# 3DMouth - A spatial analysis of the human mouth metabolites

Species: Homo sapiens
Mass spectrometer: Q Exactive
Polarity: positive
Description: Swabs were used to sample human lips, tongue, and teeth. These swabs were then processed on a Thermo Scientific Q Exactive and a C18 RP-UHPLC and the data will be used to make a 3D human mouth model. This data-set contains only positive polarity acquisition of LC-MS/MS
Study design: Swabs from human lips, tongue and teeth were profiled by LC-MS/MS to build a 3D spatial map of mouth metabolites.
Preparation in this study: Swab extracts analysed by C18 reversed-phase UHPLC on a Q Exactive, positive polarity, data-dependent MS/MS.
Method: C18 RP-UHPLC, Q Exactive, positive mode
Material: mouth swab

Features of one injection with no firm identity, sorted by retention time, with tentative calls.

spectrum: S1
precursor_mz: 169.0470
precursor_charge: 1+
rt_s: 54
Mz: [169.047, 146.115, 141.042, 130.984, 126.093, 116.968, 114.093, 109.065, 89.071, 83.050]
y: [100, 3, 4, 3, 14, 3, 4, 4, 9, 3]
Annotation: Ion formula probably C6H10NaO4+. This scan alone may not settle the call.

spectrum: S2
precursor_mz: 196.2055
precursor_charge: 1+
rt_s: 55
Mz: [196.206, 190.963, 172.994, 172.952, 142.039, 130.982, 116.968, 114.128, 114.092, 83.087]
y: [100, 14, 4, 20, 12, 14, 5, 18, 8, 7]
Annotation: Ion formula probably C13H26N+.

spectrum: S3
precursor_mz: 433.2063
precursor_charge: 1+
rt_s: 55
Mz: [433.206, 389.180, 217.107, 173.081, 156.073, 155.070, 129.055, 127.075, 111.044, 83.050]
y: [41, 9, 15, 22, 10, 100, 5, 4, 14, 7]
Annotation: Tentatively 1,4,7,14,17,20-hexaoxacyclohexacosane-8,13,21,26-tetrone, O=C1CCCCC(=O)OCCOCCOC(=O)CCCCC(=O)OCCOCCO1 (C20H32O10, [M+H]+).
Ranked candidates for C20H32O10 [M+H]+: 0.67 1,4,7,14,17,20-hexaoxacyclohexacosane-8,13,21,26-tetrone, O=C1CCCCC(=O)OCCOCCOC(=O)CCCCC(=O)OCCOCCO1; 0.33 other

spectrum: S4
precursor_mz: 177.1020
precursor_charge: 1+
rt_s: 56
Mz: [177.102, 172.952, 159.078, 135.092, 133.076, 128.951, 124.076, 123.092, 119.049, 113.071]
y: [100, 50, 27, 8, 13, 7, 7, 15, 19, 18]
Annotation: Ion C10H13N2O+, likely [M+H]+ of C10H12N2O; structure open.

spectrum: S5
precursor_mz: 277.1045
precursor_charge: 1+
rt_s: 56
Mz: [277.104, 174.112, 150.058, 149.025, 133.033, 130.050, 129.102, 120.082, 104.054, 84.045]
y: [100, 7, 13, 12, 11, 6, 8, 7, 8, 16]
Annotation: By mass alone: 130.050 C5H8NO3+, 84.045 C4H6NO+.

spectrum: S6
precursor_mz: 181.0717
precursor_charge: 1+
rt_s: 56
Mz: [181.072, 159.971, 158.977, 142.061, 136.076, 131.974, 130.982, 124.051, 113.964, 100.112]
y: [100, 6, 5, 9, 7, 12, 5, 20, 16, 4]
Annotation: Ion C7H9N4O2+, likely [M+H]+ of C7H8N4O2; structure open.

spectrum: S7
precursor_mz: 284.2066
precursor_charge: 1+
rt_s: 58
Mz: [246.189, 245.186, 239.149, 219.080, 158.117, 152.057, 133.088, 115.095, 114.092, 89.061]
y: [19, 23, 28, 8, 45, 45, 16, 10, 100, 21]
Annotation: Ion formula probably C12H30NO6+. Likely class: Organooxygen compounds. This scan alone may not settle the call.

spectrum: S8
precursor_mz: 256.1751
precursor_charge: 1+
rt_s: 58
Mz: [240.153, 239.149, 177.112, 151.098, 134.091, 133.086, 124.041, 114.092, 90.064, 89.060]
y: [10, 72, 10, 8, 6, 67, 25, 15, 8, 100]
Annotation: Likely pentaethylene glycol, OCCOCCOCCOCCOCCO (C10H22O6, [M+NH4]+).
Ranked candidates for C10H22O6 [M+NH4]+: 0.88 pentaethylene glycol, OCCOCCOCCOCCOCCO; 0.12 other

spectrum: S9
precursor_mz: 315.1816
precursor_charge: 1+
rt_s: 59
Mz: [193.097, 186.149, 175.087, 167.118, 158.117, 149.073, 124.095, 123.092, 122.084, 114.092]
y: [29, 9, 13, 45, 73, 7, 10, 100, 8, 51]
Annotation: Candidate ion formulas, none certain: C17H23N4O2+ (64% of fragment height). By mass alone: 123.092 C7H11N2+.

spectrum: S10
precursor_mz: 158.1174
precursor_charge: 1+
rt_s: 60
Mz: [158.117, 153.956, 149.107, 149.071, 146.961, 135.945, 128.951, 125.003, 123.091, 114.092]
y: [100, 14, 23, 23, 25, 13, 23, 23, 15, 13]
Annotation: Ion formula probably C8H16NO2+. This ion alone may not settle the call. Some main peaks are unassigned, so the spectrum may be mixed.

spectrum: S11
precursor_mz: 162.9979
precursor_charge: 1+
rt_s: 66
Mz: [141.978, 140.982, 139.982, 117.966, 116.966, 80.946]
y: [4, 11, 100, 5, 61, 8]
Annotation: Likely inorganic or metal-containing ion.

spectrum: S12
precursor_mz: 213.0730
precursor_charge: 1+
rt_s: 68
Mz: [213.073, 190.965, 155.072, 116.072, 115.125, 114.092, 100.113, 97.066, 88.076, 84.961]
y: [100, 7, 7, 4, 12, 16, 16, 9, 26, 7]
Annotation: Ion formula probably C8H14NaO5+. This scan alone may not settle the call.

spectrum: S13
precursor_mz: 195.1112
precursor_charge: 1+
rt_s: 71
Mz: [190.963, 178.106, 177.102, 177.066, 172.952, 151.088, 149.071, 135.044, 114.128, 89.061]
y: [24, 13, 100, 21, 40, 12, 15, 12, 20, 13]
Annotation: Losses from the precursor: H2O to 177.102, C2H6O to 149.071. By mass alone: 114.128 C7H16N+.

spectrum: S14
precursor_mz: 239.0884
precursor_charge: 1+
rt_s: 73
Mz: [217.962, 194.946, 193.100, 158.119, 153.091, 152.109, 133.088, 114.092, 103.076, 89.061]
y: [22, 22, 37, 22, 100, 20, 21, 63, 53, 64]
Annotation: By mass alone: 103.076 C5H11O2+.

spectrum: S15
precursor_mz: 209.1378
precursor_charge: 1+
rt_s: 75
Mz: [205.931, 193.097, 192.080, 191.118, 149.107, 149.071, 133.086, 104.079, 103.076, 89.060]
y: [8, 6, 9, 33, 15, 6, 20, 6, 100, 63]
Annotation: Likely COCCOCCOCCOCCO (C9H20O5, [M+H]+).
Ranked candidates for C9H20O5 [M+H]+: 0.74 COCCOCCOCCOCCO; 0.26 other
